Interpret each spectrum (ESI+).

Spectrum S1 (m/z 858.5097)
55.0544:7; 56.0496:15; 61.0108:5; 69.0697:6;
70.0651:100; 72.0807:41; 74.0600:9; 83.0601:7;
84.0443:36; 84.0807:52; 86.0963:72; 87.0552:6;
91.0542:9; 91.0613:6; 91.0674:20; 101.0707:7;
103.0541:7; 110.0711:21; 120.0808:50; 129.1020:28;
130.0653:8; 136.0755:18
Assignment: By mass alone: 136.0755 C8H10NO+, 130.0653 C9H8N+, 110.0711 C5H8N3+, 103.0541 C8H7+, 101.0707 C4H9N2O+, 91.0542 C7H7+, 87.0552 C3H7N2O+, 86.0963 C5H12N+, 84.0807 C5H10N+, 84.0443 C4H6NO+, 83.0601 C4H7N2+, 74.0600 C3H8NO+, 72.0807 C4H10N+, 70.0651 C4H8N+, 69.0697 C5H9+, 56.0496 C3H6N+, 55.0544 C4H7+. Possible markers: 136.0755 (tyrosine immonium), 110.0711 (histidine immonium), 86.0963 (leucine or isoleucine immonium). Formula: undetermined. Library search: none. RT = 317 s

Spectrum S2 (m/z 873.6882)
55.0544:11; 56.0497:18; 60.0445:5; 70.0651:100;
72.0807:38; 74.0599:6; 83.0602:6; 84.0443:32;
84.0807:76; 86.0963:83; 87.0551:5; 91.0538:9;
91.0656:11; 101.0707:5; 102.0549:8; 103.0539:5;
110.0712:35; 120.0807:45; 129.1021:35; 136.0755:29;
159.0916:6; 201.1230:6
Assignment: By mass alone: 159.0916 C10H11N2+, 136.0755 C8H10NO+, 110.0712 C5H8N3+, 103.0539 C8H7+, 102.0549 C4H8NO2+, 101.0707 C4H9N2O+, 91.0538 C7H7+, 87.0551 C3H7N2O+, 86.0963 C5H12N+, 84.0807 C5H10N+, 84.0443 C4H6NO+, 83.0602 C4H7N2+, 74.0599 C3H8NO+, 72.0807 C4H10N+, 70.0651 C4H8N+, 60.0445 C2H6NO+, 56.0497 C3H6N+, 55.0544 C4H7+. Possible markers: 136.0755 (tyrosine immonium), 110.0712 (histidine immonium), 86.0963 (leucine or isoleucine immonium). Formula: undetermined. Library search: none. RT = 317 s

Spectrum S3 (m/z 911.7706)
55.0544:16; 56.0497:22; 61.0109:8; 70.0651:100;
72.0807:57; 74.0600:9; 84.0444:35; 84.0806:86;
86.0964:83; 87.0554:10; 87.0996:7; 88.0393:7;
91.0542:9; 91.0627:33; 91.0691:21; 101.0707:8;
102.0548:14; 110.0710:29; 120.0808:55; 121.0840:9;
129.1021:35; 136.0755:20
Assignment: By mass alone: 136.0755 C8H10NO+, 110.0710 C5H8N3+, 102.0548 C4H8NO2+, 101.0707 C4H9N2O+, 91.0542 C7H7+, 88.0393 C3H6NO2+, 87.0554 C3H7N2O+, 86.0964 C5H12N+, 84.0806 C5H10N+, 84.0444 C4H6NO+, 74.0600 C3H8NO+, 72.0807 C4H10N+, 70.0651 C4H8N+, 56.0497 C3H6N+, 55.0544 C4H7+. Possible markers: 136.0755 (tyrosine immonium), 110.0710 (histidine immonium), 86.0964 (leucine or isoleucine immonium). Formula: undetermined. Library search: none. RT = 313 s

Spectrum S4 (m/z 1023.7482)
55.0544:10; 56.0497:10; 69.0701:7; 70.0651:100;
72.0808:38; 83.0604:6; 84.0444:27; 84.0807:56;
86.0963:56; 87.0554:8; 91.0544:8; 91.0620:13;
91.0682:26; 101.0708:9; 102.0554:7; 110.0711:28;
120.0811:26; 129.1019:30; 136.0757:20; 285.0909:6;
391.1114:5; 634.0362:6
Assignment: By mass alone: 136.0757 C8H10NO+, 110.0711 C5H8N3+, 101.0708 C4H9N2O+, 91.0544 C7H7+, 87.0554 C3H7N2O+, 86.0963 C5H12N+, 84.0807 C5H10N+, 84.0444 C4H6NO+, 83.0604 C4H7N2+, 72.0808 C4H10N+, 70.0651 C4H8N+, 69.0701 C5H9+, 56.0497 C3H6N+, 55.0544 C4H7+. Possible markers: 136.0757 (tyrosine immonium), 110.0711 (histidine immonium), 86.0963 (leucine or isoleucine immonium). Formula: undetermined. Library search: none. RT = 314 s

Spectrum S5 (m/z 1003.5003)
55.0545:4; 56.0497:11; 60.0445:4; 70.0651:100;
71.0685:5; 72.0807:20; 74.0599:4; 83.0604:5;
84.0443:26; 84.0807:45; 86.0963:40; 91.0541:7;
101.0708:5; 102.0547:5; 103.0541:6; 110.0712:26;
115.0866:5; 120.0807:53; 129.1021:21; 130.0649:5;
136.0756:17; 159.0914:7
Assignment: By mass alone: 159.0914 C10H11N2+, 136.0756 C8H10NO+, 130.0649 C9H8N+, 110.0712 C5H8N3+, 103.0541 C8H7+, 102.0547 C4H8NO2+, 101.0708 C4H9N2O+, 91.0541 C7H7+, 86.0963 C5H12N+, 84.0807 C5H10N+, 84.0443 C4H6NO+, 83.0604 C4H7N2+, 72.0807 C4H10N+, 70.0651 C4H8N+, 56.0497 C3H6N+. Possible markers: 136.0756 (tyrosine immonium), 110.0712 (histidine immonium), 86.0963 (leucine or isoleucine immonium). Formula: undetermined. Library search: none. RT = 315 s

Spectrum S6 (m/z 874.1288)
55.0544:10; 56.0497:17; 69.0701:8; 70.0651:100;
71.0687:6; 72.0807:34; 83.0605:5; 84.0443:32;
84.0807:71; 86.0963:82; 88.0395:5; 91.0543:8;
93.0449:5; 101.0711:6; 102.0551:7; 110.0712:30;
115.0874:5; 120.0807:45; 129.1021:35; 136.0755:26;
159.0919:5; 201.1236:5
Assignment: By mass alone: 159.0919 C10H11N2+, 136.0755 C8H10NO+, 110.0712 C5H8N3+, 102.0551 C4H8NO2+, 101.0711 C4H9N2O+, 93.0449 C5H5N2+, 91.0543 C7H7+, 88.0395 C3H6NO2+, 86.0963 C5H12N+, 84.0807 C5H10N+, 84.0443 C4H6NO+, 83.0605 C4H7N2+, 72.0807 C4H10N+, 70.0651 C4H8N+, 69.0701 C5H9+, 56.0497 C3H6N+, 55.0544 C4H7+. Possible markers: 136.0755 (tyrosine immonium), 110.0712 (histidine immonium), 86.0963 (leucine or isoleucine immonium). Formula: undetermined. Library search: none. RT = 317 s

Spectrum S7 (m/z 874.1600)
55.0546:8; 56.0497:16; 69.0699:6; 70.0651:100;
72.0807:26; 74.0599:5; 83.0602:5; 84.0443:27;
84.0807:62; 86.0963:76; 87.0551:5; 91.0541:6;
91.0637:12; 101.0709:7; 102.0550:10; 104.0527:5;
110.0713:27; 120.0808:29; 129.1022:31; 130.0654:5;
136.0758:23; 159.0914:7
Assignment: By mass alone: 159.0914 C10H11N2+, 136.0758 C8H10NO+, 130.0654 C9H8N+, 110.0713 C5H8N3+, 102.0550 C4H8NO2+, 101.0709 C4H9N2O+, 91.0541 C7H7+, 86.0963 C5H12N+, 84.0807 C5H10N+, 84.0443 C4H6NO+, 74.0599 C3H8NO+, 72.0807 C4H10N+, 70.0651 C4H8N+, 69.0699 C5H9+, 56.0497 C3H6N+, 55.0546 C4H7+. Possible markers: 136.0758 (tyrosine immonium), 110.0713 (histidine immonium), 86.0963 (leucine or isoleucine immonium). Formula: undetermined. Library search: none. RT = 313 s

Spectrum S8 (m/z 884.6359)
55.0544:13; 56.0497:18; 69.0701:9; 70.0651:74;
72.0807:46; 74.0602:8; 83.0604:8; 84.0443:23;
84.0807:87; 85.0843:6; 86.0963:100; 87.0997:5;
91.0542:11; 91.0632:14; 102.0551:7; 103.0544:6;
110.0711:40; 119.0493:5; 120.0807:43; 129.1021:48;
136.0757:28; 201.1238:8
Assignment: By mass alone: 136.0757 C8H10NO+, 110.0711 C5H8N3+, 103.0544 C8H7+, 102.0551 C4H8NO2+, 91.0542 C7H7+, 86.0963 C5H12N+, 84.0807 C5H10N+, 84.0443 C4H6NO+, 83.0604 C4H7N2+, 74.0602 C3H8NO+, 72.0807 C4H10N+, 70.0651 C4H8N+, 69.0701 C5H9+, 56.0497 C3H6N+, 55.0544 C4H7+. Possible markers: 136.0757 (tyrosine immonium), 110.0711 (histidine immonium), 86.0963 (leucine or isoleucine immonium). Formula: undetermined. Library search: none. RT = 316 s

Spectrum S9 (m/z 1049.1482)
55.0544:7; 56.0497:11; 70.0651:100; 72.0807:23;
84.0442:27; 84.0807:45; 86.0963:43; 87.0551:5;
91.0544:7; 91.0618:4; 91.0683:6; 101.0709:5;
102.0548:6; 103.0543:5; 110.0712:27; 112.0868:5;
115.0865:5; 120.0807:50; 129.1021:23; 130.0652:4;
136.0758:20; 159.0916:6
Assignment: By mass alone: 159.0916 C10H11N2+, 136.0758 C8H10NO+, 115.0865 C5H11N2O+, 110.0712 C5H8N3+, 103.0543 C8H7+, 102.0548 C4H8NO2+, 101.0709 C4H9N2O+, 91.0544 C7H7+, 86.0963 C5H12N+, 84.0807 C5H10N+, 84.0442 C4H6NO+, 72.0807 C4H10N+, 70.0651 C4H8N+, 56.0497 C3H6N+, 55.0544 C4H7+. Possible markers: 136.0758 (tyrosine immonium), 110.0712 (histidine immonium), 86.0963 (leucine or isoleucine immonium). Formula: undetermined. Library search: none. RT = 313 s

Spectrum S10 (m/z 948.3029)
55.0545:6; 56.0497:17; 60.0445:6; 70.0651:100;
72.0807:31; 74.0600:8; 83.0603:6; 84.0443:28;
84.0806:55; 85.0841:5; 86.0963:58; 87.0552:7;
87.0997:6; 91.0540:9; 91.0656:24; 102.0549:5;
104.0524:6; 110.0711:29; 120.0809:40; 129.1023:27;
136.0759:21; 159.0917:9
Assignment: By mass alone: 159.0917 C10H11N2+, 136.0759 C8H10NO+, 110.0711 C5H8N3+, 102.0549 C4H8NO2+, 91.0540 C7H7+, 87.0552 C3H7N2O+, 86.0963 C5H12N+, 84.0806 C5H10N+, 84.0443 C4H6NO+, 83.0603 C4H7N2+, 74.0600 C3H8NO+, 72.0807 C4H10N+, 70.0651 C4H8N+, 60.0445 C2H6NO+, 56.0497 C3H6N+, 55.0545 C4H7+. Possible markers: 136.0759 (tyrosine immonium), 110.0711 (histidine immonium), 86.0963 (leucine or isoleucine immonium). Formula: undetermined. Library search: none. RT = 315 s

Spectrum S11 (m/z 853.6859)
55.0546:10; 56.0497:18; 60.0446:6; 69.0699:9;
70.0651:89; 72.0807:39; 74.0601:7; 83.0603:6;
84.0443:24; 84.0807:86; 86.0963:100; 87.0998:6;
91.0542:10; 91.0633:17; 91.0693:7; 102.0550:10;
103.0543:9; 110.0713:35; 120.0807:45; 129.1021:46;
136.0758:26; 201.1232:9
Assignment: By mass alone: 136.0758 C8H10NO+, 110.0713 C5H8N3+, 103.0543 C8H7+, 102.0550 C4H8NO2+, 91.0542 C7H7+, 86.0963 C5H12N+, 84.0807 C5H10N+, 84.0443 C4H6NO+, 83.0603 C4H7N2+, 74.0601 C3H8NO+, 72.0807 C4H10N+, 70.0651 C4H8N+, 69.0699 C5H9+, 60.0446 C2H6NO+, 56.0497 C3H6N+, 55.0546 C4H7+. Possible markers: 136.0758 (tyrosine immonium), 110.0713 (histidine immonium), 86.0963 (leucine or isoleucine immonium). Formula: undetermined. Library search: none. RT = 314 s

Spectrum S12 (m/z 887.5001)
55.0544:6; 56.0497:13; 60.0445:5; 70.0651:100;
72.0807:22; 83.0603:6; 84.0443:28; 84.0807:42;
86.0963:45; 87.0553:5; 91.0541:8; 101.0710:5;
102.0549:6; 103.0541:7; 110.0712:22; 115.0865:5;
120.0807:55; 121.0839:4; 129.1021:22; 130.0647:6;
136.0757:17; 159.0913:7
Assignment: By mass alone: 159.0913 C10H11N2+, 136.0757 C8H10NO+, 130.0647 C9H8N+, 115.0865 C5H11N2O+, 110.0712 C5H8N3+, 103.0541 C8H7+, 102.0549 C4H8NO2+, 91.0541 C7H7+, 87.0553 C3H7N2O+, 86.0963 C5H12N+, 84.0807 C5H10N+, 84.0443 C4H6NO+, 83.0603 C4H7N2+, 72.0807 C4H10N+, 70.0651 C4H8N+, 56.0497 C3H6N+, 55.0544 C4H7+. Possible markers: 136.0757 (tyrosine immonium), 110.0712 (histidine immonium), 86.0963 (leucine or isoleucine immonium). Formula: undetermined. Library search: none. RT = 316 s

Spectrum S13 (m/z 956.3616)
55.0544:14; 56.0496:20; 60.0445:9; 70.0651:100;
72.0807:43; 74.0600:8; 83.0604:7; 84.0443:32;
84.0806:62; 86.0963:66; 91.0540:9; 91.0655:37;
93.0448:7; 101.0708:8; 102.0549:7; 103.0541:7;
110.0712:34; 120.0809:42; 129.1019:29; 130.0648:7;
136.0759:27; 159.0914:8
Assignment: By mass alone: 159.0914 C10H11N2+, 136.0759 C8H10NO+, 130.0648 C9H8N+, 110.0712 C5H8N3+, 103.0541 C8H7+, 102.0549 C4H8NO2+, 101.0708 C4H9N2O+, 93.0448 C5H5N2+, 91.0540 C7H7+, 86.0963 C5H12N+, 84.0806 C5H10N+, 84.0443 C4H6NO+, 83.0604 C4H7N2+, 74.0600 C3H8NO+, 72.0807 C4H10N+, 70.0651 C4H8N+, 60.0445 C2H6NO+, 56.0496 C3H6N+, 55.0544 C4H7+. Possible markers: 136.0759 (tyrosine immonium), 110.0712 (histidine immonium), 86.0963 (leucine or isoleucine immonium). Formula: undetermined. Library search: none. RT = 313 s

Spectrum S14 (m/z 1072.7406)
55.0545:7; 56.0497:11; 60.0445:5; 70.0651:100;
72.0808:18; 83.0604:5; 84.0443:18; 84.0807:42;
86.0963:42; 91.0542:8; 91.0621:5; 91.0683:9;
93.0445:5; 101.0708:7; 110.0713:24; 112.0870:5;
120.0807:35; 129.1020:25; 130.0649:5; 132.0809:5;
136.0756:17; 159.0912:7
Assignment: By mass alone: 159.0912 C10H11N2+, 136.0756 C8H10NO+, 112.0870 C5H10N3+, 110.0713 C5H8N3+, 101.0708 C4H9N2O+, 91.0542 C7H7+, 86.0963 C5H12N+, 84.0807 C5H10N+, 84.0443 C4H6NO+, 72.0808 C4H10N+, 70.0651 C4H8N+, 56.0497 C3H6N+, 55.0545 C4H7+. Possible markers: 136.0756 (tyrosine immonium), 110.0713 (histidine immonium), 86.0963 (leucine or isoleucine immonium). Formula: undetermined. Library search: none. RT = 315 s

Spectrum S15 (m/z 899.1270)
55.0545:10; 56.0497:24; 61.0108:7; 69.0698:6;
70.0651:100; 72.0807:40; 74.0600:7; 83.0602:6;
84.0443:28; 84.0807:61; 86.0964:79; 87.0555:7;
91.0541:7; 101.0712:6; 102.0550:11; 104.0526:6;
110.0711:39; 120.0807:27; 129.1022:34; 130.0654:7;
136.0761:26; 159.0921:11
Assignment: By mass alone: 130.0654 C9H8N+, 110.0711 C5H8N3+, 102.0550 C4H8NO2+, 101.0712 C4H9N2O+, 91.0541 C7H7+, 87.0555 C3H7N2O+, 86.0964 C5H12N+, 84.0807 C5H10N+, 84.0443 C4H6NO+, 83.0602 C4H7N2+, 74.0600 C3H8NO+, 72.0807 C4H10N+, 70.0651 C4H8N+, 69.0698 C5H9+, 56.0497 C3H6N+, 55.0545 C4H7+. Possible markers: 110.0711 (histidine immonium), 86.0964 (leucine or isoleucine immonium), 84.0807 (lysine or pipecolate immonium). Formula: undetermined. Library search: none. RT = 316 s

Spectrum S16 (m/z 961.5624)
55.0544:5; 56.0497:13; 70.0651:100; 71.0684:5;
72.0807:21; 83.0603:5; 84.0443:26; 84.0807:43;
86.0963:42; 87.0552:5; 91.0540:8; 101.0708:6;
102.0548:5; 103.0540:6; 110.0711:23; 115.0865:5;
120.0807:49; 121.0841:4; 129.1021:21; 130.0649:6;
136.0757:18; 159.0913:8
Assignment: By mass alone: 159.0913 C10H11N2+, 136.0757 C8H10NO+, 130.0649 C9H8N+, 115.0865 C5H11N2O+, 110.0711 C5H8N3+, 103.0540 C8H7+, 101.0708 C4H9N2O+, 91.0540 C7H7+, 86.0963 C5H12N+, 84.0807 C5H10N+, 84.0443 C4H6NO+, 72.0807 C4H10N+, 70.0651 C4H8N+, 56.0497 C3H6N+. Possible markers: 136.0757 (tyrosine immonium), 110.0711 (histidine immonium), 86.0963 (leucine or isoleucine immonium). Formula: undetermined. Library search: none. RT = 316 s

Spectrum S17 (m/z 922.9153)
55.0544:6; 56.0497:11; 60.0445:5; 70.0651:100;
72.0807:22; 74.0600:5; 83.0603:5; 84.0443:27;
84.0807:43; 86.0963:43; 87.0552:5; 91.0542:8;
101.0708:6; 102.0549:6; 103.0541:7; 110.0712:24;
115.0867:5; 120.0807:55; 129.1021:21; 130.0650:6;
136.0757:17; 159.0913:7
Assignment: By mass alone: 159.0913 C10H11N2+, 136.0757 C8H10NO+, 130.0650 C9H8N+, 110.0712 C5H8N3+, 103.0541 C8H7+, 102.0549 C4H8NO2+, 101.0708 C4H9N2O+, 91.0542 C7H7+, 87.0552 C3H7N2O+, 86.0963 C5H12N+, 84.0807 C5H10N+, 84.0443 C4H6NO+, 72.0807 C4H10N+, 70.0651 C4H8N+, 56.0497 C3H6N+, 55.0544 C4H7+. Possible markers: 136.0757 (tyrosine immonium), 110.0712 (histidine immonium), 86.0963 (leucine or isoleucine immonium). Formula: undetermined. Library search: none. RT = 315 s

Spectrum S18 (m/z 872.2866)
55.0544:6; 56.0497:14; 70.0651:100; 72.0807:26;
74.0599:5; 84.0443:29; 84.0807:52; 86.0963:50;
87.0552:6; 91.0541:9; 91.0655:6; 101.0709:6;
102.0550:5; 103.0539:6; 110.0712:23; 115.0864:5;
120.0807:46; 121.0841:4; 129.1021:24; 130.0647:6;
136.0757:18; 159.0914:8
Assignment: By mass alone: 159.0914 C10H11N2+, 136.0757 C8H10NO+, 130.0647 C9H8N+, 110.0712 C5H8N3+, 103.0539 C8H7+, 101.0709 C4H9N2O+, 91.0541 C7H7+, 87.0552 C3H7N2O+, 86.0963 C5H12N+, 84.0807 C5H10N+, 84.0443 C4H6NO+, 74.0599 C3H8NO+, 72.0807 C4H10N+, 70.0651 C4H8N+, 56.0497 C3H6N+, 55.0544 C4H7+. Possible markers: 136.0757 (tyrosine immonium), 110.0712 (histidine immonium), 86.0963 (leucine or isoleucine immonium). Formula: undetermined. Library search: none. RT = 313 s

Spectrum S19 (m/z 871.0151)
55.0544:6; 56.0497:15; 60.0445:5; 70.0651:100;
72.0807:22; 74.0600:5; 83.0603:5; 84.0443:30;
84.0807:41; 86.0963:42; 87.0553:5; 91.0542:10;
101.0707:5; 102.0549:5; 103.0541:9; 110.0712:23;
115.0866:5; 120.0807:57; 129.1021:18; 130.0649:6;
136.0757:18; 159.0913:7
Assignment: By mass alone: 159.0913 C10H11N2+, 136.0757 C8H10NO+, 130.0649 C9H8N+, 115.0866 C5H11N2O+, 110.0712 C5H8N3+, 103.0541 C8H7+, 102.0549 C4H8NO2+, 91.0542 C7H7+, 86.0963 C5H12N+, 84.0807 C5H10N+, 84.0443 C4H6NO+, 72.0807 C4H10N+, 70.0651 C4H8N+, 56.0497 C3H6N+, 55.0544 C4H7+. Possible markers: 136.0757 (tyrosine immonium), 110.0712 (histidine immonium), 86.0963 (leucine or isoleucine immonium). Formula: undetermined. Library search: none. RT = 315 s

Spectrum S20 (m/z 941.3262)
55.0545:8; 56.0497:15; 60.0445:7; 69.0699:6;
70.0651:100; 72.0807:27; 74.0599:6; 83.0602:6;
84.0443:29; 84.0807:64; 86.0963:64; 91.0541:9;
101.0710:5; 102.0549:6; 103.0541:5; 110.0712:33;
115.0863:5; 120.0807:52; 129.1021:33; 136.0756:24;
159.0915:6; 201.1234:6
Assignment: By mass alone: 159.0915 C10H11N2+, 136.0756 C8H10NO+, 115.0863 C5H11N2O+, 110.0712 C5H8N3+, 103.0541 C8H7+, 102.0549 C4H8NO2+, 101.0710 C4H9N2O+, 91.0541 C7H7+, 86.0963 C5H12N+, 84.0807 C5H10N+, 84.0443 C4H6NO+, 83.0602 C4H7N2+, 74.0599 C3H8NO+, 72.0807 C4H10N+, 70.0651 C4H8N+, 69.0699 C5H9+, 60.0445 C2H6NO+, 56.0497 C3H6N+, 55.0545 C4H7+. Possible markers: 136.0756 (tyrosine immonium), 110.0712 (histidine immonium), 86.0963 (leucine or isoleucine immonium). Formula: undetermined. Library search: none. RT = 314 s

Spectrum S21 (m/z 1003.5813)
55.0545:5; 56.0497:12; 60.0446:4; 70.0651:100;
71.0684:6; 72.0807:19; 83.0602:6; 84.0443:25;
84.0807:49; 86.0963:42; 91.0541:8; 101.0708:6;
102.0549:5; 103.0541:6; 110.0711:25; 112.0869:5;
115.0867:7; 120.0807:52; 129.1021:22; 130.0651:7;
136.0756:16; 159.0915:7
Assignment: By mass alone: 159.0915 C10H11N2+, 136.0756 C8H10NO+, 130.0651 C9H8N+, 115.0867 C5H11N2O+, 112.0869 C5H10N3+, 110.0711 C5H8N3+, 103.0541 C8H7+, 102.0549 C4H8NO2+, 101.0708 C4H9N2O+, 91.0541 C7H7+, 86.0963 C5H12N+, 84.0807 C5H10N+, 84.0443 C4H6NO+, 83.0602 C4H7N2+, 72.0807 C4H10N+, 70.0651 C4H8N+, 56.0497 C3H6N+, 55.0545 C4H7+. Possible markers: 136.0756 (tyrosine immonium), 110.0711 (histidine immonium), 86.0963 (leucine or isoleucine immonium). Formula: undetermined. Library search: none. RT = 316 s

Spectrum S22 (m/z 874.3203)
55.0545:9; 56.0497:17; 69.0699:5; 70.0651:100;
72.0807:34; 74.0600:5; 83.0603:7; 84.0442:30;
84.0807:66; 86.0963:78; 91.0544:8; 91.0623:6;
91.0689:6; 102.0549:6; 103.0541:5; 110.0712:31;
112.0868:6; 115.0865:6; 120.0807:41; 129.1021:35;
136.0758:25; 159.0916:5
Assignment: By mass alone: 159.0916 C10H11N2+, 136.0758 C8H10NO+, 115.0865 C5H11N2O+, 112.0868 C5H10N3+, 110.0712 C5H8N3+, 103.0541 C8H7+, 102.0549 C4H8NO2+, 91.0544 C7H7+, 86.0963 C5H12N+, 84.0807 C5H10N+, 84.0442 C4H6NO+, 83.0603 C4H7N2+, 74.0600 C3H8NO+, 72.0807 C4H10N+, 70.0651 C4H8N+, 69.0699 C5H9+, 56.0497 C3H6N+, 55.0545 C4H7+. Possible markers: 136.0758 (tyrosine immonium), 110.0712 (histidine immonium), 86.0963 (leucine or isoleucine immonium). Formula: undetermined. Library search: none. RT = 317 s

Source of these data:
Organism: Mus musculus
Acquired on: Q Exactive
Preparation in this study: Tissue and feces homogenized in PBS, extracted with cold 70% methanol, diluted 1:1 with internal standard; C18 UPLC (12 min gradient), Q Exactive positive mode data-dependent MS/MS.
Genotype: Baat knockout
Material: feces
Extract: 70% methanol
Data set: BAAT knockout mouse metabolome
Accession: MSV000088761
